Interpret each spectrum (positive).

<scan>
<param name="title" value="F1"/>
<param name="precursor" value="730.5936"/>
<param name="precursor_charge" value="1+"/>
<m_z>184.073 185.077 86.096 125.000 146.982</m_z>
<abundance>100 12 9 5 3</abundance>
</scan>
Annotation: [M+H]+ of SM 36:2;O2, C41H81N2O6P. What was isolated is the M+1 isotope of that ion. (p = 0.93). Elutes at 4.7 min. Collision energy 30.

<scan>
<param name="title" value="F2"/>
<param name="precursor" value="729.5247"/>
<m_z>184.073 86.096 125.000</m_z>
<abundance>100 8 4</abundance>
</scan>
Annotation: Best ion formula, uncertain: C38H76NNaO8P+. What was isolated is the M+1 isotope of that ion. (p = 0.82) The spectrum may be mixed. Elutes at 4.7 min. Collision energy 30.

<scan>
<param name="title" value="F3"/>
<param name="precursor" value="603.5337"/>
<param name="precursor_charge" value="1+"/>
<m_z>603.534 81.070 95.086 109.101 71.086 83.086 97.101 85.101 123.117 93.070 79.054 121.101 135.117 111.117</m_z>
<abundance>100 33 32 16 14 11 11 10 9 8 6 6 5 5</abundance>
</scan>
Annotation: C39H71O4+; most likely C39H72O5 as [M+H-H2O]+. No structure assigned. (p = 0.88). Elutes at 4.9 min. Collision energy 30.
Peak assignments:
  603.534 = C39H71O4+ (precursor)
  135.117 = C10H15+
  123.117 = C9H15+
  121.101 = C9H13+
  111.117 = C8H15+
  109.101 = C8H13+
  97.101 = C7H13+
  95.086 = C7H11+
  93.070 = C7H9+
  85.101 = C6H13+
  83.086 = C6H11+
  81.070 = C6H9+
  79.054 = C6H7+
  71.086 = C5H11+

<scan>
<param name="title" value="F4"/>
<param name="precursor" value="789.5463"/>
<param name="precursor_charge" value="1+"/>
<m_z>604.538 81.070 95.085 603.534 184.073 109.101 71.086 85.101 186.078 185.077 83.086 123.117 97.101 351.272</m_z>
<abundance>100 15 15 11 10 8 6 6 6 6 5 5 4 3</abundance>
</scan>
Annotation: Ion formula C42H79NO10P+; adduct and structure open. What was isolated is the M+1 isotope of that ion. Elutes at 5.0 min. Collision energy 30.

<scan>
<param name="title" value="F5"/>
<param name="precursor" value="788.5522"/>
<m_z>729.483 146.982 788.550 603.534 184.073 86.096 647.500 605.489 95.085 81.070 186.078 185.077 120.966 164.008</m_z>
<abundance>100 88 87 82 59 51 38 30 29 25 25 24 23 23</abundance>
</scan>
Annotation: Small ions: 95.085 C7H11+, 86.096 C5H12N+, 81.070 C6H9+. Elutes at 5.1 min. Collision energy 30.

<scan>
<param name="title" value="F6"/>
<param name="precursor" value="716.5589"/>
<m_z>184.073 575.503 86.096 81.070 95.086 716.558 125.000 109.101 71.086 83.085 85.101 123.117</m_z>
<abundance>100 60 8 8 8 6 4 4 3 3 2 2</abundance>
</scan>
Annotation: C40H79NO7P+; most likely C40H78NO7P as [M+H]+. No structure assigned. Class: Glycerophospholipids. A better scan would help confirm this. (p = 0.88) The spectrum may be mixed. Elutes at 5.1 min. Collision energy 30.
Peak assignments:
  716.558 = C40H79NO7P+ (precursor)
  575.503 = C37H67O4+ (C3H12NO3P lost)
  184.073 = C5H15NO4P+
  125.000 = C2H6O4P+
  95.086 = C7H11+
  86.096 = C5H12N+
  81.070 = C6H9+

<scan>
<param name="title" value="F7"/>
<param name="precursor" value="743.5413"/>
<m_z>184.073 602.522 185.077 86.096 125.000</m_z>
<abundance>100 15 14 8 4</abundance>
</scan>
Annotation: Ion formula C41H77NO8P+; adduct and structure open. What was isolated is the M+1 isotope of that ion. (p = 0.98) The spectrum may be mixed. Elutes at 5.2 min. Collision energy 30.

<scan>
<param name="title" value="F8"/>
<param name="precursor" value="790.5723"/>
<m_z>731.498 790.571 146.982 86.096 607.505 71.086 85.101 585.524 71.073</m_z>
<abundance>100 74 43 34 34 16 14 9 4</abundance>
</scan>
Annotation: C44H82NNaO7P+; most likely C44H82NO7P as [M+Na]+. No structure assigned. Class: Glycerophospholipids. (p = 0.78). Elutes at 5.2 min. Collision energy 30.
Peak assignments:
  790.571 = C44H82NNaO7P+ (precursor)
  731.498 = C41H73NaO7P+ (C3H9N lost)
  585.524 = C39H69O3+
  146.982 = C2H5NaO4P+
  86.096 = C5H12N+
  85.101 = C6H13+
  71.086 = C5H11+

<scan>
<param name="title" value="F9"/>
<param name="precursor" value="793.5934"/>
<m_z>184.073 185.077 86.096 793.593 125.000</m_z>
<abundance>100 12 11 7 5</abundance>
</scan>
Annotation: Probably PC O-38:6, C46H82NO7P, as [M+H]+. What was isolated is the M+1 isotope of that ion. (p = 0.83). Elutes at 5.3 min. Collision energy 30.

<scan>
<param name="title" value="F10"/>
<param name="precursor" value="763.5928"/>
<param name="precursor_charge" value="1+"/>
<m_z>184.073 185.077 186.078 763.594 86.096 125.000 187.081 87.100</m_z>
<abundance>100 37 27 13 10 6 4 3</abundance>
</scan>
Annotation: Best ion formula, uncertain: C41H84N2O8P+. (p = 0.68). Elutes at 5.4 min. Collision energy 30.
Peak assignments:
  763.594 = C41H84N2O8P+ (precursor)
  184.073 = C5H15NO4P+
  125.000 = C2H6O4P+
  86.096 = C5H12N+

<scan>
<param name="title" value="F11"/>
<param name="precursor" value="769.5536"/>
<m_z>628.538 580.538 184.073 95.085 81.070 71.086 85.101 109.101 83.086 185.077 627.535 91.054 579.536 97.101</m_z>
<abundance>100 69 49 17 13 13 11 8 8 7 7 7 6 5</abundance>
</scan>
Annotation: Small ions: 109.101 C8H13+, 97.101 C7H13+, 95.085 C7H11+, 91.054 C7H7+, 85.101 C6H13+, 83.086 C6H11+, 81.070 C6H9+, 71.086 C5H11+. The spectrum may be mixed. Elutes at 5.4 min. Collision energy 30.

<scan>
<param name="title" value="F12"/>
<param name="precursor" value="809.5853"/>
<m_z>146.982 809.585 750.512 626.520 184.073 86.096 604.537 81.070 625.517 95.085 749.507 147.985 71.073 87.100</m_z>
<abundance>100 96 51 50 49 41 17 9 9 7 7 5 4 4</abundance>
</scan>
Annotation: A weak lead: PC 36:2, C44H84NO8P, [M+Na]+. What was isolated is the M+1 isotope of that ion. (p = 0.67). Elutes at 5.6 min. Collision energy 30.

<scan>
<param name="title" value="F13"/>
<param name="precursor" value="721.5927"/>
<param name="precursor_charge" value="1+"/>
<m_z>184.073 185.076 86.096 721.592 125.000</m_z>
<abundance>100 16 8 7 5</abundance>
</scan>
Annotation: Ion formula C40H83NO7P+; adduct and structure open. Class: Glycerophospholipids. What was isolated is the M+1 isotope of that ion. (p = 0.97). Elutes at 5.7 min. Collision energy 30.

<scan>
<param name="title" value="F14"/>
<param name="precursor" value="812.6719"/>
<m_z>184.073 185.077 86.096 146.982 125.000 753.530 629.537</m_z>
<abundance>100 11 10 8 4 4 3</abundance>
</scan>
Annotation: [M+H]+ of SM 42:3;O2, C47H91N2O6P. What was isolated is the M+1 isotope of that ion. (p = 0.92). Elutes at 6.1 min. Collision energy 30.

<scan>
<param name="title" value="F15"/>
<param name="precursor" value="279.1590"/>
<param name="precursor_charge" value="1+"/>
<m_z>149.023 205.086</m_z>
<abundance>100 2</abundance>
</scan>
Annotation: Tentatively Dibutyl phthalate, CCCCOC(=O)c1ccccc1C(=O)OCCCC or a related isomer (C16H22O4, [M+H]+). Class: Benzene and substituted derivatives. (p = 0.62). Elutes at 6.2 min. Collision energy 30.
Ranked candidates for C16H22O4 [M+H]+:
  Dibutyl phthalate, CCCCOC(=O)c1ccccc1C(=O)OCCCC 44%
  Diisobutyl phthalate, CC(C)COC(=O)c1ccccc1C(=O)OCC(C)C 7%
  Octyl hydrogen phthalate, CCCCCCCCOC(=O)c1ccccc1C(=O)O 5%
  not listed 44%
Peak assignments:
  149.023 = C8H5O3+ (C8H18O lost)

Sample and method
Organism: Homo sapiens
Instrument: Thermo Q Exactive HF hybrid Orbitrap
Time: 12 days
Treatment: fatty acid supplementation
Mass range: lowmz
Genotype: wild type
Method: reversed phase C18, positive mode
Material: iPSC-derived cardiomyocytes
Dataset: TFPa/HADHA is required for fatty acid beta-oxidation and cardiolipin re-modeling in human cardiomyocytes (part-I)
